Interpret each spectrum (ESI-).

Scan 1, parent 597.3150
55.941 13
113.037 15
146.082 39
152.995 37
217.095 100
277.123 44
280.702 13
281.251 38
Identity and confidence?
Formula candidates: C28H45N4O10-, score 0.11. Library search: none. tR 3.3 min.

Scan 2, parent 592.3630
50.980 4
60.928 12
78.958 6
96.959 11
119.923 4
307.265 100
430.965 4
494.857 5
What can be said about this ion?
Likely the lipid LPC 20:2 (C28H54NO7P, [M+HCOO]-). This scan alone may not settle the call. tR 3.5 min.
Peak assignments: m/z 307.265 C20H35O2-

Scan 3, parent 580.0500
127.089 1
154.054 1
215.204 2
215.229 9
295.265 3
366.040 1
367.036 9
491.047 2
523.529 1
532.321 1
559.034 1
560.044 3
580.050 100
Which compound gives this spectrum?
Mass differences fit HF to 560.044. Fragments with one fitting formula: 127.089 C6H11N2O-. No formula scored well. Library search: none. tR 3.8 min.

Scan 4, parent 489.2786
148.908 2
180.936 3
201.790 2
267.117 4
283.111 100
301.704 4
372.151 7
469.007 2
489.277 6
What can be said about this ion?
Formula candidates: C28H42O5P-, score 0.22. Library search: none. tR 3.8 min.

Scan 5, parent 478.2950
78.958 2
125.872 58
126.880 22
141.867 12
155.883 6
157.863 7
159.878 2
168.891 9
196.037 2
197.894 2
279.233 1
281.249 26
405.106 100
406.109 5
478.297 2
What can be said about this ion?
The ion is C23H45NO7P-. Much of the strong signal is not assigned to this ion. The spectrum may be mixed. tR 3.9 min.

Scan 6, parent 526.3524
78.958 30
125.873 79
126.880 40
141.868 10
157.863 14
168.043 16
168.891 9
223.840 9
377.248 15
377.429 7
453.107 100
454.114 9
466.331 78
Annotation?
Ion formula probably C25H53NO8P-. Another ion of the same compound would help confirm this. Much of the strong signal is not assigned to this ion. tR 3.9 min.

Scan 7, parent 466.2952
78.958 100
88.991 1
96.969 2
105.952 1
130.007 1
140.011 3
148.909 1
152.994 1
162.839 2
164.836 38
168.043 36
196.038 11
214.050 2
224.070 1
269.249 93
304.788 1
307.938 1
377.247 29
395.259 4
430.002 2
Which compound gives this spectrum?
The ion is C22H45NO7P-. Class: Glycerophospholipids. This scan alone may not settle the call. The spectrum may be mixed. tR 3.9 min.
Peak assignments: m/z 168.043 C8H8O4-•; m/z 269.249 C17H33O2-; m/z 377.247 C19H38O5P- (C3H7NO2 lost)

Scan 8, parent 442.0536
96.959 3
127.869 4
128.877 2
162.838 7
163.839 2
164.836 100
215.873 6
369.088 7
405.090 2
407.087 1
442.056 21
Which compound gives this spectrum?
Reads as inorganic or metal-containing ion. tR 3.9 min.

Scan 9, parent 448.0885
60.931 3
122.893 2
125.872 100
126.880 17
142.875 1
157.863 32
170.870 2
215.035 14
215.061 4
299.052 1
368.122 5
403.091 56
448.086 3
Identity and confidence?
Reads as inorganic or metal-containing ion. tR 4.0 min.

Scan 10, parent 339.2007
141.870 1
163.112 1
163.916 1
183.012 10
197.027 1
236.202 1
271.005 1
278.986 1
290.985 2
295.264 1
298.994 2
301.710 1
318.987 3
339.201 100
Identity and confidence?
Ion C19H31O3S-, likely [M-H]- of C19H32O3S; structure open. tR 4.0 min.

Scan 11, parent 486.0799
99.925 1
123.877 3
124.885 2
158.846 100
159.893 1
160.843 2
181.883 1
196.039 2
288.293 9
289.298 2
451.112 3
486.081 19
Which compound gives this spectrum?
Reads as inorganic or metal-containing ion. tR 4.3 min.

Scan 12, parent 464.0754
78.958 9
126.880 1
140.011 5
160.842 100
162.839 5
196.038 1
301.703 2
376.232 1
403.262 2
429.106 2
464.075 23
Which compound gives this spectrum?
Reads as inorganic or metal-containing ion. tR 4.3 min.

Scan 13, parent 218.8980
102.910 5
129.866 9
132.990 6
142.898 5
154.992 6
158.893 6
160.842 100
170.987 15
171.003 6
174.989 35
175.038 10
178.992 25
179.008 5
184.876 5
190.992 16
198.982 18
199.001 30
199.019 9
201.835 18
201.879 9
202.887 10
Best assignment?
Reads as inorganic or metal-containing ion. tR 4.6 min.

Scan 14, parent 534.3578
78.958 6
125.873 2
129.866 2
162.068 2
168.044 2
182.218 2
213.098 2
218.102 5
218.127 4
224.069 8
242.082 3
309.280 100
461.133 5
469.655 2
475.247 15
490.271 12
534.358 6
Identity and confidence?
Ion formula probably C27H53NO7P-. Another ion of the same compound would help confirm this. tR 4.7 min.
Peak assignments: m/z 309.280 C20H37O2-; m/z 534.358 C27H53NO7P- (precursor)

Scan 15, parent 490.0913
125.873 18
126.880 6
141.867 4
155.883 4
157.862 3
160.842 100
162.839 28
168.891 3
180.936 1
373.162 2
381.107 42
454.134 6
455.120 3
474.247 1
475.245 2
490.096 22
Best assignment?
Reads as inorganic or metal-containing ion. The spectrum may be mixed. tR 4.7 min.

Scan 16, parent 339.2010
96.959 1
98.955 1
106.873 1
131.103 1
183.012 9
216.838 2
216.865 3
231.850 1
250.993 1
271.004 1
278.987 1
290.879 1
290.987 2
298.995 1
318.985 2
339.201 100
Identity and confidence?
Ion C19H31O3S-, likely [M-H]- of C19H32O3S; structure open. tR 4.9 min.

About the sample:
Organism or sample type: Danio rerio
MS platform: Thermo Q Exactive HF-X Orbitrap
Study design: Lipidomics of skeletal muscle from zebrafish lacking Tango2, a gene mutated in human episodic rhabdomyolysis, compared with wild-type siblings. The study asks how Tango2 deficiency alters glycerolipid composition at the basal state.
This injection: time: 4 weeks; genotype: wild type; method: reversed phase C18, positive/negative switching, lipidomics; material: muscle; chromatography: Reversed phase; ACQUITY UPLC BEH C18 (100 x 2.1mm,1.7um)
Dataset: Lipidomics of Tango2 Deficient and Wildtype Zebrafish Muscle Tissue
